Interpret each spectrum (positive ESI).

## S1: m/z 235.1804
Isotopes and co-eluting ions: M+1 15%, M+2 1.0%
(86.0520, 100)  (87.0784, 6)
Ion formula probably C14H23N2O+. Some main peaks are unassigned, so the spectrum may be mixed. Observed at 1574 s. CE 35.

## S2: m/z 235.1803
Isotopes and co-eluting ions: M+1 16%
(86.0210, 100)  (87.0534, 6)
Ion formula probably C14H23N2O+. A better scan would help confirm this. Some main peaks are unassigned, so the spectrum may be mixed. Observed at 1576 s. CE 35.

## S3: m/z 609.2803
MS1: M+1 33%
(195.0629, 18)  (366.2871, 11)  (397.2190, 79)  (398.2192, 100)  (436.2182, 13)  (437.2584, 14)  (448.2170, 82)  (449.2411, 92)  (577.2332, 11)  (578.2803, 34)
Tentatively Reserpine, COC(=O)C1C2CC3c4[nH]c5cc(OC)ccc5c4CCN3CC2CC(OC(=O)c2cc(OC)c(OC)c(OC)c2)C1OC (C33H40N2O9, [M+H]+). Observed at 1591 s. CE 35.
Structure candidates for C33H40N2O9 [M+H]+, most likely first: Reserpine, COC(=O)C1C2CC3c4[nH]c5cc(OC)ccc5c4CCN3CC2CC(OC(=O)c2cc(OC)c(OC)c(OC)c2)C1OC, p=0.56; Methoserpidine, COC(=O)C1C2CC3c4[nH]c5ccc(OC)cc5c4CCN3CC2CC(OC(=O)c2cc(OC)c(OC)c(OC)c2)C1OC, p=0.06; something else, p=0.38
Assigned peaks: 449.2411 C27H33N2O4+; 437.2584 C30H33N2O+; 398.2192 C20H32NO7+; 195.0629 C5H11N2O6+

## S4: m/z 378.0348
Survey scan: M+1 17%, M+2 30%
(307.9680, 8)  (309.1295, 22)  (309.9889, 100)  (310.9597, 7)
Likely inorganic or metal-containing ion. A better scan would help confirm this. Observed at 1623 s. CE 35.

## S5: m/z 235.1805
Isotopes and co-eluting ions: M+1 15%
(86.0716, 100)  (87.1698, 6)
Ion formula probably C14H23N2O+. Observed at 1625 s. CE 35.

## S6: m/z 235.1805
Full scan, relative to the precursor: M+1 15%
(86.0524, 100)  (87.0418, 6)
Ion formula probably C14H23N2O+. Some main peaks are unassigned, so the spectrum may be mixed. Observed at 1635 s. CE 35.

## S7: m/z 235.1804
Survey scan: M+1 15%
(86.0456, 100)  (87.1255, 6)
Ion formula probably C14H23N2O+. Some main peaks are unassigned, so the spectrum may be mixed. Observed at 1637 s. CE 35.

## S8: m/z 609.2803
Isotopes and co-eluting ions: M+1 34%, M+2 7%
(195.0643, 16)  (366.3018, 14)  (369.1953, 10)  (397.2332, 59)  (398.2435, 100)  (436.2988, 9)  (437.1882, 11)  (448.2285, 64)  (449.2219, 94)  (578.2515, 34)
Tentatively Reserpine, COC(=O)C1C2CC3c4[nH]c5cc(OC)ccc5c4CCN3CC2CC(OC(=O)c2cc(OC)c(OC)c(OC)c2)C1OC (C33H40N2O9, [M+H]+). A better scan would help confirm this. Observed at 1645 s. CE 35.
Structure candidates for C33H40N2O9 [M+H]+, most likely first: Reserpine, COC(=O)C1C2CC3c4[nH]c5cc(OC)ccc5c4CCN3CC2CC(OC(=O)c2cc(OC)c(OC)c(OC)c2)C1OC, p=0.52; Methoserpidine, COC(=O)C1C2CC3c4[nH]c5ccc(OC)cc5c4CCN3CC2CC(OC(=O)c2cc(OC)c(OC)c(OC)c2)C1OC, p=0.05; something else, p=0.43
Assigned peaks: 449.2219 C30H29N2O2+; 448.2285 C31H30NO2+; 437.1882 C21H29N2O8+; 397.2332 C20H33N2O6+; 369.1953 C25H25N2O+; 195.0643 C10H11O4+

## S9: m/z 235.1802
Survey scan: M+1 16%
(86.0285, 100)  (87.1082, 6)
Ion formula probably C14H23N2O+. Some main peaks are unassigned, so the spectrum may be mixed. Observed at 1650 s. CE 35.

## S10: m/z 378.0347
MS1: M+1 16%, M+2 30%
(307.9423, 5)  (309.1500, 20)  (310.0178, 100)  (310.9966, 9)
Likely inorganic or metal-containing ion. A better scan would help confirm this. Observed at 1651 s. CE 35.

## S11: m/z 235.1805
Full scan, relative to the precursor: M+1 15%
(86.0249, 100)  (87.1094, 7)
Ion formula probably C14H23N2O+. Some main peaks are unassigned, so the spectrum may be mixed. Observed at 1665 s. CE 35.

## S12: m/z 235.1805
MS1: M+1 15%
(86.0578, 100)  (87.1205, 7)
Ion formula probably C14H23N2O+. Some main peaks are unassigned, so the spectrum may be mixed. Observed at 1668 s. CE 35.

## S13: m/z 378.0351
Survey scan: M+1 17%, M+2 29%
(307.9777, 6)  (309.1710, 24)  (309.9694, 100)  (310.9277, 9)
Likely inorganic or metal-containing ion. Observed at 1674 s. CE 35.

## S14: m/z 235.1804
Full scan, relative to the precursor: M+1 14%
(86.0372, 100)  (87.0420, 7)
Ion formula probably C14H23N2O+. Some main peaks are unassigned, so the spectrum may be mixed. Observed at 1678 s. CE 35.

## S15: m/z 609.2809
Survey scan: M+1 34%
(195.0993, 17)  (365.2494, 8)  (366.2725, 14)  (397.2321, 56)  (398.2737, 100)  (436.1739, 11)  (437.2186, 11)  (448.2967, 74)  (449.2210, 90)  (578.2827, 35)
Tentatively Reserpine, COC(=O)C1C2CC3c4[nH]c5cc(OC)ccc5c4CCN3CC2CC(OC(=O)c2cc(OC)c(OC)c(OC)c2)C1OC (C33H40N2O9, [M+H]+). A better scan would help confirm this. Observed at 1684 s. CE 35.
Structure candidates for C33H40N2O9 [M+H]+, most likely first: Reserpine, COC(=O)C1C2CC3c4[nH]c5cc(OC)ccc5c4CCN3CC2CC(OC(=O)c2cc(OC)c(OC)c(OC)c2)C1OC, p=0.52; Methoserpidine, COC(=O)C1C2CC3c4[nH]c5ccc(OC)cc5c4CCN3CC2CC(OC(=O)c2cc(OC)c(OC)c(OC)c2)C1OC, p=0.04; something else, p=0.44
Assigned peaks: 437.2186 C23H33O8+; 436.1739 C25H26NO6+; 397.2321 C20H33N2O6+; 365.2494 C25H33O2+; 195.0993 C6H15N2O5+

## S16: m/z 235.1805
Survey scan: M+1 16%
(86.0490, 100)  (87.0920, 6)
Ion formula probably C14H23N2O+. Observed at 1696 s. CE 35.
Assigned peaks: 87.0920 C4H11N2+

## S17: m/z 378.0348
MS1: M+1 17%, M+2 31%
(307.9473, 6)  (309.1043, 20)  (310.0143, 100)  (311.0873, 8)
Likely inorganic or metal-containing ion. A better scan would help confirm this. Observed at 1698 s. CE 35.

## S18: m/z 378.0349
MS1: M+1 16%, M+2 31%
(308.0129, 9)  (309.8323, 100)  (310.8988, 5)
Likely inorganic or metal-containing ion. A better scan would help confirm this. Observed at 1717 s. CE 35.

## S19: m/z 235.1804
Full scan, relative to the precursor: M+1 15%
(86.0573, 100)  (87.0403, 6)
Ion formula probably C14H23N2O+. Some main peaks are unassigned, so the spectrum may be mixed. Observed at 1721 s. CE 35.

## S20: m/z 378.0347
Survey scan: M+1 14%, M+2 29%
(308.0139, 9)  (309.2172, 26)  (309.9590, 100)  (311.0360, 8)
Likely inorganic or metal-containing ion. A better scan would help confirm this. Observed at 1728 s. CE 35.

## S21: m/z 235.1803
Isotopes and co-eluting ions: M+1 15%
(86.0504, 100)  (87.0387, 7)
Ion formula probably C14H23N2O+. Some main peaks are unassigned, so the spectrum may be mixed. Observed at 1728 s. CE 35.

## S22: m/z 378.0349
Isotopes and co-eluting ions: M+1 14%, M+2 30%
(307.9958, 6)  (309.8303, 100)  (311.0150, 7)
Likely inorganic or metal-containing ion. A better scan would help confirm this. Observed at 1731 s. CE 35.

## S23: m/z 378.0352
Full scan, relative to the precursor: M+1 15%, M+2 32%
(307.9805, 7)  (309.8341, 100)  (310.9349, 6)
Likely inorganic or metal-containing ion. Observed at 1744 s. CE 35.

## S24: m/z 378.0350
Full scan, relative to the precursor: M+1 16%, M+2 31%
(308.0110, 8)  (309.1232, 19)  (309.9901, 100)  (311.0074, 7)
Likely inorganic or metal-containing ion. A better scan would help confirm this. Observed at 1748 s. CE 35.

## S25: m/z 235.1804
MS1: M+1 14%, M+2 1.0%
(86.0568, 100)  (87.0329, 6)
Ion formula probably C14H23N2O+. Some main peaks are unassigned, so the spectrum may be mixed. Observed at 1750 s. CE 35.

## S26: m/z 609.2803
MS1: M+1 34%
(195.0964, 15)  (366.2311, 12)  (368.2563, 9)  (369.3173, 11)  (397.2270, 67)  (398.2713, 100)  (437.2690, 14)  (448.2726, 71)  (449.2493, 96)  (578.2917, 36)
Likely Reserpine, COC(=O)C1C2CC3c4[nH]c5cc(OC)ccc5c4CCN3CC2CC(OC(=O)c2cc(OC)c(OC)c(OC)c2)C1OC or a close isomer (C33H40N2O9, [M+H]+). A better scan would help confirm this. Observed at 1764 s. CE 35.
Structure candidates for C33H40N2O9 [M+H]+, most likely first: Reserpine, COC(=O)C1C2CC3c4[nH]c5cc(OC)ccc5c4CCN3CC2CC(OC(=O)c2cc(OC)c(OC)c(OC)c2)C1OC, p=0.23; Methoserpidine, COC(=O)C1C2CC3c4[nH]c5ccc(OC)cc5c4CCN3CC2CC(OC(=O)c2cc(OC)c(OC)c(OC)c2)C1OC, p=0.09; something else, p=0.68
Assigned peaks: 437.2690 C28H37O4+; 398.2713 C25H36NO3+; 397.2270 C27H29N2O+; 368.2563 C24H34NO2+; 195.0964 C6H15N2O5+

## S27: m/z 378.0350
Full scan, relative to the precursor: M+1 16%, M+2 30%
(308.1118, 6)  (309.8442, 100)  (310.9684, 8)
Likely inorganic or metal-containing ion. A better scan would help confirm this. Observed at 1769 s. CE 35.

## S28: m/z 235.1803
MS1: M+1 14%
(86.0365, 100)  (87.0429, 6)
Ion formula probably C14H23N2O+. Some main peaks are unassigned, so the spectrum may be mixed. Observed at 1777 s. CE 35.

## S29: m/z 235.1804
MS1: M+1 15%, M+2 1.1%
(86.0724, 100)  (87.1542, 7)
Ion formula probably C14H23N2O+. A better scan would help confirm this. Observed at 1779 s. CE 35.

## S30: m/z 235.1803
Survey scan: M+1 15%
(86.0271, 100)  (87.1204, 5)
Ion formula probably C14H23N2O+. A better scan would help confirm this. Some main peaks are unassigned, so the spectrum may be mixed. Observed at 1780 s. CE 35.

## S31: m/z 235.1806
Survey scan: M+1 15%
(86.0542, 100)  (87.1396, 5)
Ion formula probably C14H23N2O+. A better scan would help confirm this. Some main peaks are unassigned, so the spectrum may be mixed. Observed at 1782 s. CE 35.

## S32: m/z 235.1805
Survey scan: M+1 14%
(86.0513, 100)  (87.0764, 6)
Ion formula probably C14H23N2O+. A better scan would help confirm this. Some main peaks are unassigned, so the spectrum may be mixed. Observed at 1784 s. CE 35.

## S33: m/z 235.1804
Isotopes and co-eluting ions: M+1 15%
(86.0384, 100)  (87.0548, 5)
Ion formula probably C14H23N2O+. A better scan would help confirm this. Some main peaks are unassigned, so the spectrum may be mixed. Observed at 1786 s. CE 35.

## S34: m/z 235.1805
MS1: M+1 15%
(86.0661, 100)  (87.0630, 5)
Ion formula probably C14H23N2O+. A better scan would help confirm this. Some main peaks are unassigned, so the spectrum may be mixed. Observed at 1788 s. CE 35.

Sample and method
Listed for the study as a whole: Jatropha curcas, blank sample
Mass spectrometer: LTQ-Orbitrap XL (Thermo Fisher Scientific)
This injection: organism: Jatropha curcas; isolate: KDRI2022_SE15_JC0003; dev stage: stage 3; tissue: fruit
Dataset: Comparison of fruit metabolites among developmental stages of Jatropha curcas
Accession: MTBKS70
